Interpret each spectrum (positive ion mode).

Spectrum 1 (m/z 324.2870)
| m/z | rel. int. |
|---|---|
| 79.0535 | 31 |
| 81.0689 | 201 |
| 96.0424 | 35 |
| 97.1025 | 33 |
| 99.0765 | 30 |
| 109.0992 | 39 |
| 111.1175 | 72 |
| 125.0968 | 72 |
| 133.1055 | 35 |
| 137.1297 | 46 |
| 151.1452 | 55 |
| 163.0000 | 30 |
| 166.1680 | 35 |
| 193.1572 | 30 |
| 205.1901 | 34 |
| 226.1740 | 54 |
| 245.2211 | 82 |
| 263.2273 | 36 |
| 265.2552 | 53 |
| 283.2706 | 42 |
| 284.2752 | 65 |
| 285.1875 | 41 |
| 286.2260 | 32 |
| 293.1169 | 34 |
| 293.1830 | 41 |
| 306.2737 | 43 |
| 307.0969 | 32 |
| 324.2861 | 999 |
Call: Best ion formula, uncertain: C20H38NO2+. This scan alone may not settle the call. Observed at 8.5 min.

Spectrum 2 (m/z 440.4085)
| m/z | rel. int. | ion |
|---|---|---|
| 85.0627 | 23 |  |
| 128.1074 | 41 | C7H14NO+ |
| 142.9755 | 29 |  |
| 145.0941 | 24 |  |
| 149.1310 | 34 | C11H17+ |
| 163.1480 | 39 | C12H19+ |
| 166.0964 | 20 |  |
| 173.1288 | 22 |  |
| 184.1747 | 22 |  |
| 239.2368 | 50 | C16H31O+ |
| 283.2610 | 202 | C18H35O2+ |
| 284.2679 | 40 |  |
| 300.2911 | 46 | C18H38NO2+ |
| 312.6814 | 25 |  |
| 314.0246 | 23 |  |
| 318.1714 | 24 |  |
| 333.1489 | 24 |  |
| 339.2151 | 21 |  |
| 340.2728 | 27 |  |
| 340.3177 | 421 | C21H42NO2+ |
| 341.3213 | 35 |  |
| 357.2253 | 25 |  |
| 375.2722 | 29 |  |
| 408.1815 | 23 |  |
| 408.3240 | 27 |  |
| 416.9953 | 25 |  |
| 417.7227 | 22 |  |
| 440.4086 | 999 | C27H54NO3+ precursor |
Call: Best ion formula, uncertain: C27H54NO3+. This scan alone may not settle the call. Observed at 8.4 min.

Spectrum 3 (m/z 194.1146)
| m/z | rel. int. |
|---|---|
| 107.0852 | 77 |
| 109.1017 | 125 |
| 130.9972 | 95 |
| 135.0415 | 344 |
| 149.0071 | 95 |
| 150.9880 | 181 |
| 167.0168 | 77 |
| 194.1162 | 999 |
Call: Precursor loses C3H9N to 135.0415. By mass alone: 109.1017 C8H13+. Observed at 8.5 min.

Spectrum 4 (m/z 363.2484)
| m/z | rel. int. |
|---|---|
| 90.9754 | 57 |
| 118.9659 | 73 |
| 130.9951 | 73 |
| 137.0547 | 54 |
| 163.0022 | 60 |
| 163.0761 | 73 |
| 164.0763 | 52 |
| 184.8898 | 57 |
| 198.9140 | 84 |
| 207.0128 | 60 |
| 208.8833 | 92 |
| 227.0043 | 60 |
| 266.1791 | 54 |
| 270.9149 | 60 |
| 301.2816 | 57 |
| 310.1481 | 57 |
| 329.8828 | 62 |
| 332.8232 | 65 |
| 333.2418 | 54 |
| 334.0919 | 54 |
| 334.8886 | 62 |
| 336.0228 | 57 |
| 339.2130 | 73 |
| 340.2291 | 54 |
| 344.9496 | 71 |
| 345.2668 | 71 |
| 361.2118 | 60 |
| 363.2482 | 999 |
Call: Best ion formula, uncertain: C20H36NaO4+. This scan alone may not settle the call. Observed at 8.4 min.

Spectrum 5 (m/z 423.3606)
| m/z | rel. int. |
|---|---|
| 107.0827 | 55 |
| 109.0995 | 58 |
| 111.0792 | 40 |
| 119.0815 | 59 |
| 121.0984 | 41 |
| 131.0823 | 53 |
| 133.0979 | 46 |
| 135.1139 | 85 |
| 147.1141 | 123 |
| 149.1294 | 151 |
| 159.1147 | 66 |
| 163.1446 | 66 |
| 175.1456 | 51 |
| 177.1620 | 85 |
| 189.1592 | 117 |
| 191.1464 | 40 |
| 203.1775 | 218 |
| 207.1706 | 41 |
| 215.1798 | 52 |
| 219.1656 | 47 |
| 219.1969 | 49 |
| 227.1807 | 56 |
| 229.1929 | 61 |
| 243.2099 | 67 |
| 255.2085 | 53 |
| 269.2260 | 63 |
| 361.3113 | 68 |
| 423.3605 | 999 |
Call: Composition C30H47O+; not identified further. This scan alone may not settle the call. Observed at 8.6 min.

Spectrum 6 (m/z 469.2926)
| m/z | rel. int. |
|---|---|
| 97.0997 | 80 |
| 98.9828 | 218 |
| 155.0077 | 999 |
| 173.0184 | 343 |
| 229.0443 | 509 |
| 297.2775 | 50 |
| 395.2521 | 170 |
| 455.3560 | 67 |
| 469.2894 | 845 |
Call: Best ion formula, uncertain: C22H46O8P+. This scan alone may not settle the call. Much of the strong signal is not assigned to this ion. Observed at 8.3 min.

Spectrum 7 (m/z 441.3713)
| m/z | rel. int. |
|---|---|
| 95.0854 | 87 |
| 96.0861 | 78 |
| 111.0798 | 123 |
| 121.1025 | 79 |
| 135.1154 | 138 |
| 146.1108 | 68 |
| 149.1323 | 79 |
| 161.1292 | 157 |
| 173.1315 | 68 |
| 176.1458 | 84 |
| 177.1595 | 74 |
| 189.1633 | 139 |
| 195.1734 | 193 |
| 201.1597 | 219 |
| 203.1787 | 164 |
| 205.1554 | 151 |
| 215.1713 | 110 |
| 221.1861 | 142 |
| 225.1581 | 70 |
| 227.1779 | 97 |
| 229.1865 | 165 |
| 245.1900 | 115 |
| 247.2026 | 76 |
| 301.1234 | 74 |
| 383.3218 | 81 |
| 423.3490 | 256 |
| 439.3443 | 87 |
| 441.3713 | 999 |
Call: Best ion formula, uncertain: C30H49O2+. Observed at 8.3 min.

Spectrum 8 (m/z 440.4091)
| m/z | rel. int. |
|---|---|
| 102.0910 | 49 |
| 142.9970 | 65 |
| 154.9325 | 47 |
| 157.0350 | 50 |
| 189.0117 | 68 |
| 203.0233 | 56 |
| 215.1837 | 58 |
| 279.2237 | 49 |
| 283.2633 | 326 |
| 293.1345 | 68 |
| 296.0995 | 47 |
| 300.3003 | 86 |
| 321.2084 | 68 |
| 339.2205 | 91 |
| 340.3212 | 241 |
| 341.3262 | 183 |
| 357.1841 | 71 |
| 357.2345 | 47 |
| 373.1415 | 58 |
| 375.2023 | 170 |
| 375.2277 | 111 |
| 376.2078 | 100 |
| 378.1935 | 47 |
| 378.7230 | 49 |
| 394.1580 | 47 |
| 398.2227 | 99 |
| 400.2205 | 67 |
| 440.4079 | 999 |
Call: Best ion formula, uncertain: C27H54NO3+. This scan alone may not settle the call. Observed at 8.5 min.

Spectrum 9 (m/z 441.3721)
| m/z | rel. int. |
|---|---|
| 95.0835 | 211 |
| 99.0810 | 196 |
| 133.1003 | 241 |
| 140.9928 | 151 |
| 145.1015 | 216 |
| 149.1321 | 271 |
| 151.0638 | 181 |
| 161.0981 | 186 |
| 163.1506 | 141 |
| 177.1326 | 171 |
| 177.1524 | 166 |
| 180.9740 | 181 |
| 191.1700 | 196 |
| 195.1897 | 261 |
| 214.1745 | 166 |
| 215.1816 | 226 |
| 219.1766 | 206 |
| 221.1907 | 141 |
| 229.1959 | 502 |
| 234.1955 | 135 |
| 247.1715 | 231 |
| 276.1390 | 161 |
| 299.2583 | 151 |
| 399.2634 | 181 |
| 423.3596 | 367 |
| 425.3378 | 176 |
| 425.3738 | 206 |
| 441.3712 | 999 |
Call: Composition C30H49O2+; not identified further. Observed at 8.4 min.

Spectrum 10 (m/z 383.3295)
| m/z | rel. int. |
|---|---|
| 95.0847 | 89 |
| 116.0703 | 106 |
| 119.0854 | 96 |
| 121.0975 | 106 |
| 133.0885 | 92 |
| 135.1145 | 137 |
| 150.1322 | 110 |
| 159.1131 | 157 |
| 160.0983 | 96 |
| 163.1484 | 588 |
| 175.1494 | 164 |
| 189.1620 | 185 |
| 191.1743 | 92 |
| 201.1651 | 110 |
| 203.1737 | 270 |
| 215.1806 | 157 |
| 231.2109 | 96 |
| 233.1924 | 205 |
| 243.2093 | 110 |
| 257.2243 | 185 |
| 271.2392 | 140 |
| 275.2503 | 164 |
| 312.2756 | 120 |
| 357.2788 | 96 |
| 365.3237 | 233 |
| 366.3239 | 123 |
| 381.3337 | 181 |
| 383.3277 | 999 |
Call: Best ion formula, uncertain: C27H43O+. Observed at 8.6 min.

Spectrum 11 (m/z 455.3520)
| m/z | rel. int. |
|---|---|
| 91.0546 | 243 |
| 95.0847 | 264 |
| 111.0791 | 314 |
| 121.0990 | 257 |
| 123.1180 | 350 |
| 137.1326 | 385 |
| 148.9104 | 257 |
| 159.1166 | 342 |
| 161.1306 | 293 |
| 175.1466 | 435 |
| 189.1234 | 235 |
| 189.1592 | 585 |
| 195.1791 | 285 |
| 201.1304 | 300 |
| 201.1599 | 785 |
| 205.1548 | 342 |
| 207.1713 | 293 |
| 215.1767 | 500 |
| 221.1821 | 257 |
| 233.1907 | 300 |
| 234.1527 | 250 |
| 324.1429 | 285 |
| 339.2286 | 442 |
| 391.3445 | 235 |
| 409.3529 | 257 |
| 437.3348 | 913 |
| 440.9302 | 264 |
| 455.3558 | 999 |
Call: Composition C30H47O3+; not identified further. Much of the strong signal is not assigned to this ion. Observed at 8.4 min.

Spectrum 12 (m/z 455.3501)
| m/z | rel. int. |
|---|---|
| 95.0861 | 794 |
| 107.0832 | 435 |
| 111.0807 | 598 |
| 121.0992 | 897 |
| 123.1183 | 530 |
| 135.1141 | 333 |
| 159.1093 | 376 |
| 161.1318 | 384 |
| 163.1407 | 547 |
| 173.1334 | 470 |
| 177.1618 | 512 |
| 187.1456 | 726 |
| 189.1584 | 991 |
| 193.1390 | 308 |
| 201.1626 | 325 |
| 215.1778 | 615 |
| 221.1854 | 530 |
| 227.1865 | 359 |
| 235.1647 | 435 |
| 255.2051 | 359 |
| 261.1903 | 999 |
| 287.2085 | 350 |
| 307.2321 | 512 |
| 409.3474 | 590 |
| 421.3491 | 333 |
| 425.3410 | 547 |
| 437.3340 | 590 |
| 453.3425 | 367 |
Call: Best ion formula, uncertain: C30H47O3+. Observed at 8.3 min.

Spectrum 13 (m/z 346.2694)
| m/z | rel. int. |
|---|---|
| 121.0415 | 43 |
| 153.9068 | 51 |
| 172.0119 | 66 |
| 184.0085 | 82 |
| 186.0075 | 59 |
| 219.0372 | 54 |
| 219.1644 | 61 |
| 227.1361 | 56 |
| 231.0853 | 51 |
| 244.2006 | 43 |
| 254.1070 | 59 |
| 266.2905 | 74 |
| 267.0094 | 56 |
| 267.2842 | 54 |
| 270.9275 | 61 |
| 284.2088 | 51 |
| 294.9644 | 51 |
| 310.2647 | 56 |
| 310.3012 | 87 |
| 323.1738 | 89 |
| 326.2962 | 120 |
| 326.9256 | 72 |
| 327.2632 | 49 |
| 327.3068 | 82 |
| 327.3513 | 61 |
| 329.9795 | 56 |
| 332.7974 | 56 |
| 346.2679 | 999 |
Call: Best ion formula, uncertain: C20H37NNaO2+. This scan alone may not settle the call. Observed at 8.5 min.

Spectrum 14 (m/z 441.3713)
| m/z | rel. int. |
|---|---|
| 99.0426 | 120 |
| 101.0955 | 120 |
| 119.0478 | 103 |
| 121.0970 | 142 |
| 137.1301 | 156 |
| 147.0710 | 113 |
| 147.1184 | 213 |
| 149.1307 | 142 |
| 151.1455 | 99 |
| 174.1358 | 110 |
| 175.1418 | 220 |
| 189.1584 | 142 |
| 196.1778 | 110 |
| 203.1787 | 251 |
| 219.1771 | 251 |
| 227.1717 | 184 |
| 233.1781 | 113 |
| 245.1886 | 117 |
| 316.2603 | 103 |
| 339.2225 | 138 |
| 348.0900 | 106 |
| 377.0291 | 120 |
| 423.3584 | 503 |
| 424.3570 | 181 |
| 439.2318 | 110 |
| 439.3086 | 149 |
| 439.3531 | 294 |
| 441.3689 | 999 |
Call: Best ion formula, uncertain: C30H49O2+. Observed at 8.3 min.

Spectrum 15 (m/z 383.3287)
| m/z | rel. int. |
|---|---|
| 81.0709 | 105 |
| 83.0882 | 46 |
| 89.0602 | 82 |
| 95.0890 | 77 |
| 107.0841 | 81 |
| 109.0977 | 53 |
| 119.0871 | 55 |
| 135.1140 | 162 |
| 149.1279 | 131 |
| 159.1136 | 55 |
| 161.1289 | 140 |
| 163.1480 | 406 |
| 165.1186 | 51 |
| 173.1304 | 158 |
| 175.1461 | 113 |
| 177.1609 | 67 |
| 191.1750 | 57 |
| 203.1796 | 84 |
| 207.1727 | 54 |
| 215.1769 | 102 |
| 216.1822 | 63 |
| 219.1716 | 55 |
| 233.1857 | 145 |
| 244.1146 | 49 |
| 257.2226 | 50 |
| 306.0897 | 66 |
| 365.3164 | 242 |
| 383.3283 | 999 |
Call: Best ion formula, uncertain: C27H43O+. Observed at 8.6 min.

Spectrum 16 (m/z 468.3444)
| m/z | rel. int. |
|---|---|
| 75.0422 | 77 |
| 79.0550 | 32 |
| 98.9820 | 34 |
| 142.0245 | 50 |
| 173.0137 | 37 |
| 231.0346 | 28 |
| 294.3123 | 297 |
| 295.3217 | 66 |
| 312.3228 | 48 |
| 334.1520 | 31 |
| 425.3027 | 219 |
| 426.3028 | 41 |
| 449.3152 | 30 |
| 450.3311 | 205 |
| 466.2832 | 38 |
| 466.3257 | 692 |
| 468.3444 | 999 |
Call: Composition C23H51NO6P+; not identified further. Observed at 8.6 min.

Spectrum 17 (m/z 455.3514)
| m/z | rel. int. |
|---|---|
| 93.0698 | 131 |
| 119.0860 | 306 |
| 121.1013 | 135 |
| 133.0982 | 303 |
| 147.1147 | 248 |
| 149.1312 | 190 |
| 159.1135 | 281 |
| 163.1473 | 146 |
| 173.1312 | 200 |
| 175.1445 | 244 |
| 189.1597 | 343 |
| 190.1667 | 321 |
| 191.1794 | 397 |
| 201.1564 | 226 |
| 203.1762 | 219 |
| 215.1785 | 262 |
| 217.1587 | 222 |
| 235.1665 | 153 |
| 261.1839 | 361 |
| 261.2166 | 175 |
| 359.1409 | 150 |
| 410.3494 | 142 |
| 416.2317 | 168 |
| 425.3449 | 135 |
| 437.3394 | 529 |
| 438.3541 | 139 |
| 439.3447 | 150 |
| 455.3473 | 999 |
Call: Composition C30H47O3+; not identified further. Much of the strong signal is not assigned to this ion. Observed at 8.3 min.

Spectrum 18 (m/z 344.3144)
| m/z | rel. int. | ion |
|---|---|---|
| 83.0891 | 80 |  |
| 109.0996 | 80 | C8H13+ |
| 159.0048 | 57 |  |
| 175.0314 | 62 |  |
| 214.9636 | 70 |  |
| 225.0205 | 67 |  |
| 254.2820 | 104 | C17H36N+ (C3H6O3 lost) |
| 255.2858 | 60 |  |
| 256.9151 | 60 |  |
| 266.2312 | 80 |  |
| 266.2824 | 812 | C18H36N+ (C2H6O3 lost) |
| 267.2889 | 130 |  |
| 269.9447 | 117 |  |
| 278.9794 | 65 |  |
| 283.2697 | 62 |  |
| 284.2955 | 615 | C18H38NO+ (C2H4O2 lost) |
| 285.2957 | 78 |  |
| 295.2166 | 83 |  |
| 308.2932 | 210 | C20H38NO+ (2 H2O lost) |
| 324.6693 | 91 |  |
| 326.0226 | 75 |  |
| 326.3051 | 999 | C20H40NO2+ (H2O lost) |
| 327.2737 | 78 |  |
| 327.3033 | 667 |  |
| 328.1388 | 86 |  |
| 342.2665 | 93 |  |
| 342.3249 | 104 |  |
| 344.3155 | 818 | C20H42NO3+ precursor |
Call: Tentatively the lipid Cer 20:0;O2 (C20H41NO3, [M+H]+). This scan alone may not settle the call. Observed at 8.6 min.

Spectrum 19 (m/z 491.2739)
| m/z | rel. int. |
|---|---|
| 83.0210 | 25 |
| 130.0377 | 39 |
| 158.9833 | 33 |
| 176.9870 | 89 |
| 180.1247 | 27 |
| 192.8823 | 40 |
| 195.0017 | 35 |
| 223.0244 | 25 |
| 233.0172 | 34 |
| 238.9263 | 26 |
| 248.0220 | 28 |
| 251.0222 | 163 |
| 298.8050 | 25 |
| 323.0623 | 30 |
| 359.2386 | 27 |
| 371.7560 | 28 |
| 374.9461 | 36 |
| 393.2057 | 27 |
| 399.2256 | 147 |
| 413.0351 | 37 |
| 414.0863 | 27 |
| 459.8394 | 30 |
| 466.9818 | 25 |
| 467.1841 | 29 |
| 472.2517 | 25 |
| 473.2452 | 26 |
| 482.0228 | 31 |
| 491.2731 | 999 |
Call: Best ion formula, uncertain: C22H45NaO8P+. This scan alone may not settle the call. Observed at 8.3 min.

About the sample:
Organism or sample type: Mus musculus
Mass spectrometer: maXis
Time: 11 months
Antibiotics: none
Method: reverse phase C18, ESI positive, maXis Impact HD
Extract: ethanol-water (9:1)
Treatment: normal chow diet
Strain: C57Bl/6
Genotype: wild type
Health: NASH,lean, adenomas
Material: feces
Data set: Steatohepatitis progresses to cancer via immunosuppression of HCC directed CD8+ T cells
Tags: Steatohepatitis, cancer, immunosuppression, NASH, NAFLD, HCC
